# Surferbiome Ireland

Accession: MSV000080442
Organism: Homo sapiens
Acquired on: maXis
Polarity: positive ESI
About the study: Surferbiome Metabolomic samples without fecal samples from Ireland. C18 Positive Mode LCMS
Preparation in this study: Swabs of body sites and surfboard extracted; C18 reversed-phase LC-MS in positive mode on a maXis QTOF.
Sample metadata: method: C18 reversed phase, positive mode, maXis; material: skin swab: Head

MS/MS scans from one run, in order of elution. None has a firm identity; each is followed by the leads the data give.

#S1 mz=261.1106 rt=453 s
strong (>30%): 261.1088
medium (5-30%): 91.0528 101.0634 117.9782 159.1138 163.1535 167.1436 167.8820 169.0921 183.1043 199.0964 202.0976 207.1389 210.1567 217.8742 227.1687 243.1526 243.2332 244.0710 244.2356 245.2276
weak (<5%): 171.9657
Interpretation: Ion formula probably C13H18NaO4+. Another ion of the same compound would help confirm this.

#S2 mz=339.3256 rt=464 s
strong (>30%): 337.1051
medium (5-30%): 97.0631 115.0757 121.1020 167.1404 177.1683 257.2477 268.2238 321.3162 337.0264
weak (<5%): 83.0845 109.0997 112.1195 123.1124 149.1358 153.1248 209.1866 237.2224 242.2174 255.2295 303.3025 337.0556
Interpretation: Ion formula probably C22H43O2+. Some main peaks are unassigned, so the spectrum may be mixed.

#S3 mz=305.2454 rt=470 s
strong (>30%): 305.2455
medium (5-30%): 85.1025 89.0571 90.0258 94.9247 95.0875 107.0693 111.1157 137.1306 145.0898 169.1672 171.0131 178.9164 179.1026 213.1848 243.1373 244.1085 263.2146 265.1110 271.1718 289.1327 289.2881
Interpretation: Ion formula C18H34NaO2+; adduct and structure open. Another ion of the same compound would help confirm this. Some main peaks are unassigned, so the spectrum may be mixed.

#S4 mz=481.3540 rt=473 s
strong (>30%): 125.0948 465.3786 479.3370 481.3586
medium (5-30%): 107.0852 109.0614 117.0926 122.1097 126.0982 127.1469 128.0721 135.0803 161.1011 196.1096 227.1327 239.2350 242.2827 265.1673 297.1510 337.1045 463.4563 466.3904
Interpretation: Low-mass fragments fit 107.0852 C8H11+.

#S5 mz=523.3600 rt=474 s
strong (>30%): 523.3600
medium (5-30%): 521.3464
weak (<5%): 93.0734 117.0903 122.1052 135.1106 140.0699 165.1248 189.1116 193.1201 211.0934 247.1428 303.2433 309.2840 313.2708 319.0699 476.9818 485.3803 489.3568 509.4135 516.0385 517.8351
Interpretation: Ion formula C28H52NaO7+; adduct and structure open. Another ion of the same compound would help confirm this.

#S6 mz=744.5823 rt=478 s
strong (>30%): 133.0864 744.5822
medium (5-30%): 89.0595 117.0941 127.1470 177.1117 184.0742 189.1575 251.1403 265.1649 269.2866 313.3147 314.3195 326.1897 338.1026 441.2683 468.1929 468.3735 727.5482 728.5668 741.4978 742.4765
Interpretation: Ion formula probably C38H82NO12+.

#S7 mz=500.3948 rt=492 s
strong (>30%): 209.1188 [C15H15N+•] 465.3601 [C28H49O5+ (H2O + NH3 lost)] 466.3651
medium (5-30%): 95.0517 117.0732 117.0883 129.0548 [C6H9O3+] 133.0873 140.1029 143.1070 [C8H15O2+] 164.1098 167.1094 181.1195 191.1048 192.1739 [C13H22N+] 299.1451 377.2010 414.2506 437.3581 459.3189 467.3614 [C27H49NO5+•] 483.3662 [C28H51O6+ (NH3 lost)]
Interpretation: Ion formula probably C28H54NO6+. Estimated probability 0.56.

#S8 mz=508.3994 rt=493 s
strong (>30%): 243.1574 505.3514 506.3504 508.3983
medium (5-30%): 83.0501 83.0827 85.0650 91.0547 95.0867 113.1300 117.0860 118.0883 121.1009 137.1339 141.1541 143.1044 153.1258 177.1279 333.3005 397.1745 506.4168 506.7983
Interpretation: Ion formula probably C30H54NO5+. A better scan would help confirm this.

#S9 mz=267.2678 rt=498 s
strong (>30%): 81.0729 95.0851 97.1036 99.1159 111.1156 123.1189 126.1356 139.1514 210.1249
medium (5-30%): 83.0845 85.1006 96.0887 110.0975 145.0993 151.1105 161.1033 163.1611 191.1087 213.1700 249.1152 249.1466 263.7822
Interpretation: Ion formula C18H35O+; adduct and structure open. Some main peaks are unassigned, so the spectrum may be mixed.

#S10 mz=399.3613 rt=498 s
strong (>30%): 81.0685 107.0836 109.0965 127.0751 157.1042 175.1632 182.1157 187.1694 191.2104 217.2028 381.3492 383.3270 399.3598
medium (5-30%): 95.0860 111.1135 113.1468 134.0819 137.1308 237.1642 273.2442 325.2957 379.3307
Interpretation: Ion formula probably C28H47O+. A better scan would help confirm this.

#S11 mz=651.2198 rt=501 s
strong (>30%): 337.1040 [C18H18NaO5+]
medium (5-30%): 338.1070 648.4622 649.4557 649.4675 649.5552
weak (<5%): 109.0986 127.1467 164.1580 189.1080 215.1511 241.1451 339.1107 353.2183 379.2301 455.3097 506.4089 569.3377 602.7009 648.4745 648.5575 649.3227
Interpretation: [2M+Na]+ of C18H18O5; best candidate, uncertain: Diethylene glycol dibenzoate, O=C(OCCOCCOC(=O)c1ccccc1)c1ccccc1. Another ion of the same compound would help confirm this. Estimated probability 0.67.

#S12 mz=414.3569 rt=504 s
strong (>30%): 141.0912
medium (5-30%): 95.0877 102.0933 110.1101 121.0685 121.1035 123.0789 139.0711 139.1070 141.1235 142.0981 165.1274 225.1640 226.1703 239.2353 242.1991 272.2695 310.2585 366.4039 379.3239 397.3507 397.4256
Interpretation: Ion formula probably C24H48NO4+. A better scan would help confirm this.

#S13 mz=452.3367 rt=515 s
strong (>30%): 149.0598 [C9H9O2+] 269.2489 [C17H33O2+ (C9H13NO3 lost)]
medium (5-30%): 85.1007 [C6H13+] 119.0820 128.0608 133.0827 143.1426 [C9H19O+] 149.0862 150.0626 210.1050 224.7467 263.2114 270.2530 304.2412 336.9903 338.1042 412.3915 415.3698 435.3052 435.3600 436.3761
weak (<5%): 305.2002
Interpretation: Ion formula probably C26H46NO5+. Estimated probability 0.57.

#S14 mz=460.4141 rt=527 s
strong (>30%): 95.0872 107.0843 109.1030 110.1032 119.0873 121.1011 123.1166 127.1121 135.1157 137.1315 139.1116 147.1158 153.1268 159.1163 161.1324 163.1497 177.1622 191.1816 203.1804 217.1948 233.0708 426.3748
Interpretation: Ion formula probably C30H54NO2+.

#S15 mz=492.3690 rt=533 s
strong (>30%): 149.0597 [C9H9O2+] 163.0744 [C10H11O2+] 309.2787 [C20H37O2+ (C9H13NO3 lost)] 310.2852
medium (5-30%): 106.0363 106.0617 111.1157 117.0688 133.0992 144.0811 [C10H10N+] 150.0628 164.0746 177.1049 289.2238 292.0874 293.1109 295.2633 [C19H35O2+ (C10H15NO3 lost)] 353.0766 395.2240 473.3333 479.3898 489.3632
Interpretation: Ion formula probably C29H50NO5+. Estimated probability 0.81.
